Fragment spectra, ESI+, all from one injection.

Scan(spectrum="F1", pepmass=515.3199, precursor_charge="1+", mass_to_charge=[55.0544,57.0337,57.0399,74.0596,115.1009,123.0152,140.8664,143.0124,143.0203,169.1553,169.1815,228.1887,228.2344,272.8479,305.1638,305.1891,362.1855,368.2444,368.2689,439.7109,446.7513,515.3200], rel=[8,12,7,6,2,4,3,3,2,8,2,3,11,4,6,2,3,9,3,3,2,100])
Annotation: No confident match or formula. RT 13.2 min.

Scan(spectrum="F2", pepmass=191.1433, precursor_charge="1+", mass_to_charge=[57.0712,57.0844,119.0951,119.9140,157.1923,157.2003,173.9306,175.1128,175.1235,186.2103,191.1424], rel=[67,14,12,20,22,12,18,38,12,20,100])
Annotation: Tentative composition C13H19O+. This scan alone may not settle the call. RT 13.2 min.

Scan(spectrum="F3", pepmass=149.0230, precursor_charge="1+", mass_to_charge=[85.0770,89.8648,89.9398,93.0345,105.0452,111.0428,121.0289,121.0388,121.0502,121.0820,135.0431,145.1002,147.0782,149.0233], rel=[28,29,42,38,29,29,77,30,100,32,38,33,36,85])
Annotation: Neutral losses: CO to 121.0289. Tentative composition C8H5O3+. Much of the strong signal is not assigned to this ion. RT 13.5 min.

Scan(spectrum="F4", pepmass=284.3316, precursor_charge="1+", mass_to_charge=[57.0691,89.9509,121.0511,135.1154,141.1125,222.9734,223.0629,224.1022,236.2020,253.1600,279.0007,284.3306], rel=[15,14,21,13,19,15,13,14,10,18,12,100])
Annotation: Ion formula C19H42N+; adduct and structure open. This scan alone may not settle the call. RT 12.7 min.

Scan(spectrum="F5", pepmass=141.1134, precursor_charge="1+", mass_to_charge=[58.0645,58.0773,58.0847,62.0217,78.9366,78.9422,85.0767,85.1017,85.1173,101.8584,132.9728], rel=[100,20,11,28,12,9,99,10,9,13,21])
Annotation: Tentatively Methenamine, C1N2CN3CN1CN(C2)C3 (C6H12N4, [M+H]+). RT 12.7 min.
Chance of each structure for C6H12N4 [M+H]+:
0.64 Methenamine, C1N2CN3CN1CN(C2)C3
0.36 other

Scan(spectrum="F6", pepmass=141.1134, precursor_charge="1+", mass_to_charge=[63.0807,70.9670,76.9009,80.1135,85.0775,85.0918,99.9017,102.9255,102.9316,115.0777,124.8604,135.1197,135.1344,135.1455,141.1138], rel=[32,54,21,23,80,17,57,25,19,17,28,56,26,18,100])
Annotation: Likely formula C6H12N4 ([M+H]+, ion C6H13N4+). Much of the strong signal is not assigned to this ion. RT 13.4 min.

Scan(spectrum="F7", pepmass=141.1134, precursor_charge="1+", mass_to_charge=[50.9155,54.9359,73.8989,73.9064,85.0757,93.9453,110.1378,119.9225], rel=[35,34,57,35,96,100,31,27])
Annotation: Ion formula C6H13N4+; adduct and structure open. Much of the strong signal is not assigned to this ion. RT 12.9 min.

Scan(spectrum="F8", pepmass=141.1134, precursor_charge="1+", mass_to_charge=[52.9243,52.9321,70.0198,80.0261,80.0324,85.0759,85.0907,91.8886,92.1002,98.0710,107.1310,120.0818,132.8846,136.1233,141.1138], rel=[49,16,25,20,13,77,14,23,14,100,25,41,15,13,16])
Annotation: Likely Methenamine, C1N2CN3CN1CN(C2)C3 (C6H12N4, [M+H]+). Much of the strong signal is not assigned to this ion. RT 12.8 min.

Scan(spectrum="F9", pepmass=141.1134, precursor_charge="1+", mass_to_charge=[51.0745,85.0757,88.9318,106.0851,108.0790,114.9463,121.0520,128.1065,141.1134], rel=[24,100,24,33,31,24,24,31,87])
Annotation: Tentatively Methenamine, C1N2CN3CN1CN(C2)C3 (C6H12N4, [M+H]+). RT 13.0 min.

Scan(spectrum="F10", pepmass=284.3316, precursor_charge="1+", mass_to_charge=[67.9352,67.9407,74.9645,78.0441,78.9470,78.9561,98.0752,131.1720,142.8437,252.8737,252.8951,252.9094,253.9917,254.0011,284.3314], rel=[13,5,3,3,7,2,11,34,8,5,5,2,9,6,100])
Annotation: Ion formula C19H42N+; adduct and structure open. This scan alone may not settle the call. RT 12.8 min.

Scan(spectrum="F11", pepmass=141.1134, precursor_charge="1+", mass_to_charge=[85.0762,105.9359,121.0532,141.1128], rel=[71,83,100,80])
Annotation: Likely formula C6H12N4 ([M+H]+, ion C6H13N4+). RT 13.6 min.

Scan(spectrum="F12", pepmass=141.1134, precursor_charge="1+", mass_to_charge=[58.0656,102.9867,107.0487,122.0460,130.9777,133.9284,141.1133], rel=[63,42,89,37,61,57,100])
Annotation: Likely formula C6H12N4 ([M+H]+, ion C6H13N4+). Much of the strong signal is not assigned to this ion. RT 12.8 min.

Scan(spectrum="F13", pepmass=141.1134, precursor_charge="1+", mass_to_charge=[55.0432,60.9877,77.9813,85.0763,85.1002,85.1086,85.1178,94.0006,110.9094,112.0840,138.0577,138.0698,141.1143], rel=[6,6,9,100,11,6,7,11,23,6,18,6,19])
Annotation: [M+H]+ of C6H12N4; a weak lead is Methenamine, C1N2CN3CN1CN(C2)C3 or something close to it. RT 13.5 min.
Chance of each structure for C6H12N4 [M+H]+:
0.44 Methenamine, C1N2CN3CN1CN(C2)C3
0.07 1,3,5,7-tetrazatricyclo[5.1.1.13,5]decane, C1N2CN1CN1CN(C1)C2
0.03 N=C1C(N)CN2CCCN12
0.46 other

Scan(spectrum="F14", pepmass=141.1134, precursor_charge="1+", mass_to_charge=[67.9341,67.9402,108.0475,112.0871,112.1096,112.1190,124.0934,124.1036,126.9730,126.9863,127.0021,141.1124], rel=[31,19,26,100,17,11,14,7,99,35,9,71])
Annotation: Tentatively Methenamine, C1N2CN3CN1CN(C2)C3 (C6H12N4, [M+H]+). Much of the strong signal is not assigned to this ion. RT 13.3 min.

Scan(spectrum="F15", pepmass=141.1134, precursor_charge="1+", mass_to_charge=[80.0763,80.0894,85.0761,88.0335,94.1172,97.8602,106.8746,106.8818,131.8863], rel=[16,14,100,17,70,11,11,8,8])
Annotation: Tentatively Methenamine, C1N2CN3CN1CN(C2)C3 (C6H12N4, [M+H]+). Much of the strong signal is not assigned to this ion. RT 13.0 min.

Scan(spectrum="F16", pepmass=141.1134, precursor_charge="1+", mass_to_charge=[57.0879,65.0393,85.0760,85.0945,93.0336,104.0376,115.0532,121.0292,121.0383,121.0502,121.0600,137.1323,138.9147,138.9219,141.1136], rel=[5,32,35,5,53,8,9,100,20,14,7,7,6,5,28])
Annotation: Tentative composition C6H13N4+. Much of the strong signal is not assigned to this ion. RT 13.1 min.

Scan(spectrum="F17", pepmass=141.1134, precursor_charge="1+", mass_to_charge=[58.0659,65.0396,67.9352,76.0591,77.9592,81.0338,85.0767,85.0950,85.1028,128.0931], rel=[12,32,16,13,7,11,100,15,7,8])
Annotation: Tentatively Methenamine, C1N2CN3CN1CN(C2)C3 (C6H12N4, [M+H]+). This scan alone may not settle the call. RT 13.4 min.
Chance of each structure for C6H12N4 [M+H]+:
0.51 Methenamine, C1N2CN3CN1CN(C2)C3
0.49 other

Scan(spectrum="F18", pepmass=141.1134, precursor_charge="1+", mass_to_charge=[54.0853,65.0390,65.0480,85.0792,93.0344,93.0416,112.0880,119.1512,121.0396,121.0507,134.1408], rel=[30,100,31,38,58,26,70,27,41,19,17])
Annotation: Tentatively Methenamine, C1N2CN3CN1CN(C2)C3 (C6H12N4, [M+H]+). Much of the strong signal is not assigned to this ion. RT 13.2 min.

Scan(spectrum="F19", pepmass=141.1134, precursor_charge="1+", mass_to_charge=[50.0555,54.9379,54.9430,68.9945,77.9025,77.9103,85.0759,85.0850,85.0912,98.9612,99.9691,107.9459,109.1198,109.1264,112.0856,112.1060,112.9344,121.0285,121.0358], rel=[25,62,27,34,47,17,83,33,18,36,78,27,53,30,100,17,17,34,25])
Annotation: Ion formula C6H13N4+; adduct and structure open. Much of the strong signal is not assigned to this ion. RT 13.5 min.

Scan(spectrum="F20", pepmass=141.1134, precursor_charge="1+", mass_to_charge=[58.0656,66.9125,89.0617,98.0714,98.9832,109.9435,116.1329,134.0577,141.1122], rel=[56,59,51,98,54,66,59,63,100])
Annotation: Tentatively Methenamine, C1N2CN3CN1CN(C2)C3 (C6H12N4, [M+H]+). Much of the strong signal is not assigned to this ion. RT 13.6 min.

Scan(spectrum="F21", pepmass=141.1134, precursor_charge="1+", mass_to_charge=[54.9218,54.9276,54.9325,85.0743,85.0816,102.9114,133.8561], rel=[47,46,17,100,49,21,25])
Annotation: Ion formula C6H13N4+; adduct and structure open. Much of the strong signal is not assigned to this ion. RT 12.7 min.

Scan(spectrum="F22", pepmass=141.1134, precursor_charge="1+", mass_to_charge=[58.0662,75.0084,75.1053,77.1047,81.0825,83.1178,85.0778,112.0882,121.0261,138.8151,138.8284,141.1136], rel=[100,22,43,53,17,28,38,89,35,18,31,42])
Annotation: Ion formula C6H13N4+; adduct and structure open. This scan alone may not settle the call. Much of the strong signal is not assigned to this ion. RT 13.6 min.

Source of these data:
Species: Bacillus subtilis
MS platform: 6545 Q-TOF LC/MS
Preparation in this study: Culture extracts analysed by LC-MS/MS on an Agilent 6545 Q-TOF.
Strain: NCIB 3610
Project: Bacillus subtilis 3610 TTC induction preliminary results v1
Tags: Bacillus, Tetrazolium salt, Antagonism, Antimicrobial induction
MassIVE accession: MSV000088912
